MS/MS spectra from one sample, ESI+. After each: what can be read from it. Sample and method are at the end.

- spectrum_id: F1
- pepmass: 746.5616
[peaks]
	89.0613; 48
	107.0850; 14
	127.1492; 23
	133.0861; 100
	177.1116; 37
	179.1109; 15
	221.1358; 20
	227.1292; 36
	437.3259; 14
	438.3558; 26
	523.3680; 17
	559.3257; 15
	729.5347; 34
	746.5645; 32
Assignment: Neutral losses: NH3 to 729.5347. The ion is C37H80NO13+. A better scan would help confirm this. Observed at 396 s.

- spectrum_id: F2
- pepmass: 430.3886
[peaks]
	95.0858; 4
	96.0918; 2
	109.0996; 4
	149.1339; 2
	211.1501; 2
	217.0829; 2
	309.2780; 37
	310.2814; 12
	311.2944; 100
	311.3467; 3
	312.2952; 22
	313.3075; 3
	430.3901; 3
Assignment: [M]+ of C25H52NO4; a weak lead is bis(2-hydroxyethyl)-methyl-(2-octadecanoyloxyethyl)azanium, CCCCCCCCCCCCCCCCCC(=O)OCC[N+](C)(CCO)CCO or something close to it. A better scan would help confirm this. (p = 0.54). Observed at 406 s.
Ranked candidates: bis(2-hydroxyethyl)-methyl-(2-octadecanoyloxyethyl)azanium, CCCCCCCCCCCCCCCCCC(=O)OCC[N+](C)(CCO)CCO as [M]+, p=0.54; 2-(2-prop-2-enoxyethoxy)ethyl octadecanoate, C=CCOCCOCCOC(=O)CCCCCCCCCCCCCCCCC as [M+NH4]+, p=0.03; 2-[2-[2-(methylamino)ethoxy]ethoxy]ethyl octadecanoate, CCCCCCCCCCCCCCCCCC(=O)OCCOCCOCCNC as [M+H]+, p=0.03; none of these, p=0.40

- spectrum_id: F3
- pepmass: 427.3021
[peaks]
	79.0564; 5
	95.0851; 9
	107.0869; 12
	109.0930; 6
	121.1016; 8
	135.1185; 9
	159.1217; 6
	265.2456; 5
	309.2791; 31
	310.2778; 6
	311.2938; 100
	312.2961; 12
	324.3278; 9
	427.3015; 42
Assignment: Likely formula C22H44O6 ([M+Na]+, ion C22H44NaO6+). Class: Glycerolipids. This ion alone may not settle the call. (p = 0.87). Observed at 409 s.

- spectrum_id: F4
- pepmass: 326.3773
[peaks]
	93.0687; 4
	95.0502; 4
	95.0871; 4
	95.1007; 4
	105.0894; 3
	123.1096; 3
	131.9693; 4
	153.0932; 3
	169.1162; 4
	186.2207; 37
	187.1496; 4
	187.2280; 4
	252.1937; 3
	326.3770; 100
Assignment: Likely formula C22H48N ([M]+, ion C22H48N+). Class: Organonitrogen compounds. (p = 0.80). Observed at 409 s.
Ranked candidates for C22H48N [M]+: Didecyl-dimethylammonium, CCCCCCCCCC[N+](C)(C)CCCCCCCCCC, p=0.30; none of these, p=0.70

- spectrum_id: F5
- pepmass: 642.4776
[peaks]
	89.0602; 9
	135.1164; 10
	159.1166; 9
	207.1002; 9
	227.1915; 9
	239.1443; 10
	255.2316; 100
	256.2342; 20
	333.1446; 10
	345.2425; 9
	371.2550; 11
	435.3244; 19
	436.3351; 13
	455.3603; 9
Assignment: Low-mass fragments fit 159.1166 C12H15+, 135.1164 C10H15+, 89.0602 C4H9O2+. Observed at 413 s.

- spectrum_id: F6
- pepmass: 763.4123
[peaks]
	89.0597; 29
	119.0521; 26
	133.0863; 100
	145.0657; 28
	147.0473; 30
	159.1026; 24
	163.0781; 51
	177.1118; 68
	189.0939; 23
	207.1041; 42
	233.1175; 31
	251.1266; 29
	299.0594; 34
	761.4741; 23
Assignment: Low-mass fragments fit 159.1026 C8H15O3+, 89.0597 C4H9O2+. Commonly read as 89.0597 (polyethylene glycol unit), though other structures fit. Observed at 415 s.

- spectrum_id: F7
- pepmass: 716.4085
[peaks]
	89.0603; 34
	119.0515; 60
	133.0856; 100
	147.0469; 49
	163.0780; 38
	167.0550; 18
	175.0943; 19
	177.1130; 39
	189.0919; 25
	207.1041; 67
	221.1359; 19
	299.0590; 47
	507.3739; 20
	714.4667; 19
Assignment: Low-mass fragments fit 89.0603 C4H9O2+. Commonly read as 89.0603 (polyethylene glycol unit), though other structures fit. Observed at 417 s.

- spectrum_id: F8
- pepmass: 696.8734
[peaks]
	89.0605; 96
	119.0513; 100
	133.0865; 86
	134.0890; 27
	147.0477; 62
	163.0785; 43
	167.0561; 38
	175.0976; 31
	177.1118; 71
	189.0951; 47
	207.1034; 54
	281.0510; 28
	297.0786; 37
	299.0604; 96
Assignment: Low-mass fragments fit 89.0605 C4H9O2+. Commonly read as 89.0605 (polyethylene glycol unit), though other structures fit. Observed at 418 s.

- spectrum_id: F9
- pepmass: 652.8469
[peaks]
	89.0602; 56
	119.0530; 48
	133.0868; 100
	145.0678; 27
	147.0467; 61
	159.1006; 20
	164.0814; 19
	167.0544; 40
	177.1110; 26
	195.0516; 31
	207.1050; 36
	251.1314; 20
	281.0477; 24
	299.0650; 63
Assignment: Low-mass fragments fit 89.0602 C4H9O2+. Commonly read as 89.0602 (polyethylene glycol unit), though other structures fit. Observed at 420 s.

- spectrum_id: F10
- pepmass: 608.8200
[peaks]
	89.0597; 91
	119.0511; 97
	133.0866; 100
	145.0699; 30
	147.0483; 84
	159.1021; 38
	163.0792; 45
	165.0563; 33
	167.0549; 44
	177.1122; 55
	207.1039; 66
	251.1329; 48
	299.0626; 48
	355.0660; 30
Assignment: Low-mass fragments fit 159.1021 C8H15O3+, 89.0597 C4H9O2+. Commonly read as 89.0597 (polyethylene glycol unit), though other structures fit. Observed at 421 s.

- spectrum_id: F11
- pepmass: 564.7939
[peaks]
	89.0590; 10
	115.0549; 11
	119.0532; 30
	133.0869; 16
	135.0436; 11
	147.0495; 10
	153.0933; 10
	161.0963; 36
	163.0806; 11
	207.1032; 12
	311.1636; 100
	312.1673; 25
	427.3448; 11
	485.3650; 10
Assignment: Low-mass fragments fit 115.0549 C9H7+, 89.0590 C4H9O2+. Observed at 424 s.

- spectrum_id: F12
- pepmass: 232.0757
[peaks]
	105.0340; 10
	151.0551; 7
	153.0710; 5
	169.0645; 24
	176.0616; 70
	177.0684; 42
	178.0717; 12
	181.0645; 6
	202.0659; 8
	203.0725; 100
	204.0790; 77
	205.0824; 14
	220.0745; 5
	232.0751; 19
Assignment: Tentative composition C16H10NO+. Possibly formed in the source. (p = 0.66). Observed at 433 s.

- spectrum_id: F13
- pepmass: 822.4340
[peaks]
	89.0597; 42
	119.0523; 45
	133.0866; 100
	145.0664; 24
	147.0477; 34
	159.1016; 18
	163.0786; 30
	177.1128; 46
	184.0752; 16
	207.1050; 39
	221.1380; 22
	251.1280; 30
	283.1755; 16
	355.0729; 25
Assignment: Low-mass fragments fit 89.0597 C4H9O2+. Commonly read as 89.0597 (polyethylene glycol unit), though other structures fit. Observed at 447 s.

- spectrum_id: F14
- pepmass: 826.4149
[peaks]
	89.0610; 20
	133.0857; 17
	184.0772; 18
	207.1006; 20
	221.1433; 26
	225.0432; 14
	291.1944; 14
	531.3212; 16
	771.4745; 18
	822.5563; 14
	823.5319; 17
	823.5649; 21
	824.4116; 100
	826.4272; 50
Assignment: No annotation. Observed at 448 s.

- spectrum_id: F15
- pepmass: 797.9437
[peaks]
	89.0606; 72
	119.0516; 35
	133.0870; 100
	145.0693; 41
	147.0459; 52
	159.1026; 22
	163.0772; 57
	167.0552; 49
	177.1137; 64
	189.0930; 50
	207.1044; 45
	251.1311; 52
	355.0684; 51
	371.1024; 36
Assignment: Low-mass fragments fit 159.1026 C8H15O3+, 89.0606 C4H9O2+. Commonly read as 89.0606 (polyethylene glycol unit), though other structures fit. Observed at 449 s.

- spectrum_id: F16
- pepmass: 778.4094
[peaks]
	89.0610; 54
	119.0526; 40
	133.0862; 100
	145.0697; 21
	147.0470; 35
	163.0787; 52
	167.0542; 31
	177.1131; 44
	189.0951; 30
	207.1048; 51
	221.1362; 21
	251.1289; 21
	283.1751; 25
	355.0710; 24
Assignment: Unassigned. Observed at 450 s.

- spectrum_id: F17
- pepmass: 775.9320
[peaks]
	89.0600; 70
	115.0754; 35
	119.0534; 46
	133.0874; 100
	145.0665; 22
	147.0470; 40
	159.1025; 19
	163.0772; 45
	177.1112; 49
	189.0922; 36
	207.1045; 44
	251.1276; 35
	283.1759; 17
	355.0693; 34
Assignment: Low-mass fragments fit 159.1025 C8H15O3+, 89.0600 C4H9O2+. Commonly read as 89.0600 (polyethylene glycol unit), though other structures fit. Observed at 450 s.

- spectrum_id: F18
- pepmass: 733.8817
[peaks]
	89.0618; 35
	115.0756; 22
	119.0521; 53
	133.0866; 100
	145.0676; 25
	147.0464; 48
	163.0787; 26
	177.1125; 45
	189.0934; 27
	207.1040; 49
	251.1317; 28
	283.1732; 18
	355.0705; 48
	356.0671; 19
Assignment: Unknown. Observed at 451 s.

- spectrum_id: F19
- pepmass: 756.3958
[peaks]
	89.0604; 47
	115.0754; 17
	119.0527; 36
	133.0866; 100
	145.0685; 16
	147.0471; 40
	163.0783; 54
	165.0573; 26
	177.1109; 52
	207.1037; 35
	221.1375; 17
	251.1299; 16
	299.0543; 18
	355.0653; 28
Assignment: Low-mass fragments fit 89.0604 C4H9O2+. Commonly read as 89.0604 (polyethylene glycol unit), though other structures fit. Observed at 452 s.

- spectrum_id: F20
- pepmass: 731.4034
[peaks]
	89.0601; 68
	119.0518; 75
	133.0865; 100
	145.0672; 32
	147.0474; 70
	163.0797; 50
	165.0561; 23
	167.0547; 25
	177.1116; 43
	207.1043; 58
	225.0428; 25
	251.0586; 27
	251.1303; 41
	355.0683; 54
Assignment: Tentative composition C32H68NaO12S2+. This spectrum alone may not be enough to confirm it. (p = 0.56). Observed at 452 s.
Ranked candidates for C16H34O6S [2M+Na]+: 2-(2-dodecoxyethoxy)ethyl hydrogen sulfate, CCCCCCCCCCCCOCCOCCOS(=O)(=O)O, p=0.30; none of these, p=0.70

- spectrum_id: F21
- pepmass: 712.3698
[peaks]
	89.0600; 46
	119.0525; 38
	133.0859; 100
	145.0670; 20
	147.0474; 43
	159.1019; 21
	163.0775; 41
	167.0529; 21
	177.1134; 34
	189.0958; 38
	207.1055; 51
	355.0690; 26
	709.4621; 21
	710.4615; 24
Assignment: Low-mass fragments fit 159.1019 C8H15O3+, 89.0600 C4H9O2+. Commonly read as 89.0600 (polyethylene glycol unit), though other structures fit. Observed at 453 s.

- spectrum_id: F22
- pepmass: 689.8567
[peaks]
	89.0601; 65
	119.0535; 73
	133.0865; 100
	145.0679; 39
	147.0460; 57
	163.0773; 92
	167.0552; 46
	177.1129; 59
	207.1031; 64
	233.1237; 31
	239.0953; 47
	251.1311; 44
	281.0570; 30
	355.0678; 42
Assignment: Low-mass fragments fit 89.0601 C4H9O2+. Commonly read as 89.0601 (polyethylene glycol unit), though other structures fit. Observed at 455 s.

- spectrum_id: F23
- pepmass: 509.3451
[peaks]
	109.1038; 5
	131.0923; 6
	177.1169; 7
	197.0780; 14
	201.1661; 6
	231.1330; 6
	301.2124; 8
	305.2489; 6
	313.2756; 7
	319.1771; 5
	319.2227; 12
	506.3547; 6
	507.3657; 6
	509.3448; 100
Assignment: Tentative composition C29H49O7+. A better scan would help confirm this. Observed at 455 s.

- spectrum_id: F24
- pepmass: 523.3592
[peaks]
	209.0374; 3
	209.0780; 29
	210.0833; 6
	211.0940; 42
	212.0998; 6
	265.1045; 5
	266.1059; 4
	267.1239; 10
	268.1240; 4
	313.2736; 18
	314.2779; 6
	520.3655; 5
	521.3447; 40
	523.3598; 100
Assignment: Tentative composition C28H52NaO7+. Observed at 460 s.

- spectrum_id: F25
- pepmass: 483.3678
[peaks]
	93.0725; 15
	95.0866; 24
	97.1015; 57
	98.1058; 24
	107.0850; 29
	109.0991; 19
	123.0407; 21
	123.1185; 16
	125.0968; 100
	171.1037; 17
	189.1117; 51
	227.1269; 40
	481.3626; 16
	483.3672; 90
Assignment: Tentative composition C28H51O6+. Possibly formed in the source. (p = 0.65). Observed at 463 s.

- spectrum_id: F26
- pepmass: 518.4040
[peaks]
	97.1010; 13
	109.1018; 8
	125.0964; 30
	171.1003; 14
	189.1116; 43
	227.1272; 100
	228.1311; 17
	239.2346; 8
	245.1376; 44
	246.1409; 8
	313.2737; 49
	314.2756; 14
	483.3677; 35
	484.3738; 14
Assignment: Neutral losses: H2O + NH3 to 483.3677. Tentative composition C28H56NO7+. Observed at 463 s.

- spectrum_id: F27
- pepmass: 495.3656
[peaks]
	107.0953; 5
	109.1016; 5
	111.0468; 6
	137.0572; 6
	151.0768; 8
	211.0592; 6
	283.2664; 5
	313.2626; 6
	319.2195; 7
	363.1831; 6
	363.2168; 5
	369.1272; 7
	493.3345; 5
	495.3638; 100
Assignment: The ion is C27H52NaO6+. This ion alone may not settle the call. Observed at 466 s.

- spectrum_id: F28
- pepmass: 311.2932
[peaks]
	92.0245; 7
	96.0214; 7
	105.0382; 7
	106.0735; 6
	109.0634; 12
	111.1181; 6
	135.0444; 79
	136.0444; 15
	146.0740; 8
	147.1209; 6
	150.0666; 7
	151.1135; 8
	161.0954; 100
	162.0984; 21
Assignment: The ion is C20H39O2+. A better scan would help confirm this. Observed at 469 s.

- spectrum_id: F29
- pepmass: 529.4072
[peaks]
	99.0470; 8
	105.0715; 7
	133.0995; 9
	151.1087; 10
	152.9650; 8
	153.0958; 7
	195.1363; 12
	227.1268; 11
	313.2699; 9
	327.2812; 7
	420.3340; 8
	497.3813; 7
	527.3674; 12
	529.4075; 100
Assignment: Neutral losses: CH4O to 497.3813. Tentative composition C28H58NaO7+. This ion alone may not settle the call. Observed at 473 s.

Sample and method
Organism: Homo sapiens
MS platform: maXis
Sample metadata: extract: methanol 100%; method: reverse phase C18, ESI positive, maXis Impact HD; side: Left; time: clinic visit; treatment: immunosuppressant therapy after organ transplant; clinical group: transplant recipients, chronic illness; material: face skin swab
Project: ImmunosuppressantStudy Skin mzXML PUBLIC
